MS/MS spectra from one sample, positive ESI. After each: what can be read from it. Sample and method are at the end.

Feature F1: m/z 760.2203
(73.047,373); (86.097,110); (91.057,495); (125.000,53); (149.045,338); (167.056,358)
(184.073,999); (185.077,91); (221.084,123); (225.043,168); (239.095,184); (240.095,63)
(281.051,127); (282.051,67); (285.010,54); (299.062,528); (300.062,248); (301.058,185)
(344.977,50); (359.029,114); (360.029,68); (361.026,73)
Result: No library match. Formula: undetermined. Low-mass fragments fit 149.045 C5H9O5+, 86.097 C5H12N+. RT = 427 s

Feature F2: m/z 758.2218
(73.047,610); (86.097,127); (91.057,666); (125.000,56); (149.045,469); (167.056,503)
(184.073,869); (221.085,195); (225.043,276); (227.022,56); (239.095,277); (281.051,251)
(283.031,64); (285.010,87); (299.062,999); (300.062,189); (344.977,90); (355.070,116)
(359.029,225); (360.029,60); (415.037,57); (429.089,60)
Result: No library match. Formula: undetermined. Low-mass fragments fit 149.045 C5H9O5+, 86.097 C5H12N+. RT = 428 s

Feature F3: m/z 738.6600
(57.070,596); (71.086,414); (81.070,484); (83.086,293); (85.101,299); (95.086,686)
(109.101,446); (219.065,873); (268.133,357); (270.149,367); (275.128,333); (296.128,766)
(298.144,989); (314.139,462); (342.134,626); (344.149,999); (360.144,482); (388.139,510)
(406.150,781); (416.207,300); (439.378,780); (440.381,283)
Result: The ion is C45H88NO6+. RT = 434 s

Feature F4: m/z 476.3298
(57.070,106) = C4H9+; (59.983,32); (73.911,35); (121.043,43); (123.122,39); (123.962,43)
(206.038,45); (209.895,44); (235.052,410) = C12H12O3P+; (236.056,77); (263.222,39); (291.115,532) = C16H20O3P+
(292.118,124); (347.178,999) = C20H28O3P+; (348.181,238); (389.712,46); (403.240,448) = C24H36O3P+ (loss of C4H11N); (404.244,150)
(446.220,45); (459.302,140) = C28H44O3P+ (loss of NH3)
Result: Tentatively bis(2,4-ditert-butylphenyl) hydrogen phosphite, CC(C)(C)c1ccc(OP(O)Oc2ccc(C(C)(C)C)cc2C(C)(C)C)c(C(C)(C)C)c1 (C28H43O3P, [M+NH4]+). Likely class: Benzene and substituted derivatives. (p = 0.58). RT = 441 s.
Chance of each structure for C28H43O3P [M+NH4]+: 58% bis(2,4-ditert-butylphenyl) hydrogen phosphite, CC(C)(C)c1ccc(OP(O)Oc2ccc(C(C)(C)C)cc2C(C)(C)C)c(C(C)(C)C)c1; 42% none of these

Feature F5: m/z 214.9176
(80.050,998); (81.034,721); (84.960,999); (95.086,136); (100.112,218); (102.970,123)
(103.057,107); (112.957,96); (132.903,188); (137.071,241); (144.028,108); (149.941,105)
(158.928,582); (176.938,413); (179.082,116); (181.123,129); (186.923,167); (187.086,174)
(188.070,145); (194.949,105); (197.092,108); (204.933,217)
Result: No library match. Formula: undetermined. Mass differences fit CO to 186.923. RT = 501 s

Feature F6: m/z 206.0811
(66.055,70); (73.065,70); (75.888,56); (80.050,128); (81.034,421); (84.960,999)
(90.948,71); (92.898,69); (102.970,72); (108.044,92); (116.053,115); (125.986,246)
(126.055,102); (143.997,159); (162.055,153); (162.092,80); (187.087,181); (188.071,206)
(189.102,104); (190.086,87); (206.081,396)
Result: Ion formula probably C11H12NO3+. The call may need more than this one scan. Much of the strong signal is not assigned to this ion. RT = 508 s

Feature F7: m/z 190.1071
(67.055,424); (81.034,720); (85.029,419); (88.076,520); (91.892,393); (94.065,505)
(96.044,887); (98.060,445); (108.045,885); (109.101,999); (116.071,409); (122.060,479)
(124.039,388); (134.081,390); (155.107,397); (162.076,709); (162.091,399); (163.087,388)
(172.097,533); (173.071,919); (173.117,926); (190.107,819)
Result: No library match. Formula: undetermined. Mass differences fit H2O to 172.097, C2H4 to 162.076. Low-mass fragments fit 172.097 C8H14NO3+, 162.076 C6H12NO4+, 134.081 C5H12NO3+, 116.071 C5H10NO2+, 98.060 C5H8NO+, 88.076 C4H10NO+, 85.029 C4H5O2+, 67.055 C5H7+. RT = 578 s

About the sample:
Source: Homo sapiens
Mass spectrometer: Q Exactive
Run details: material: human milk
Keywords: Human milk, Breastmilk
MassIVE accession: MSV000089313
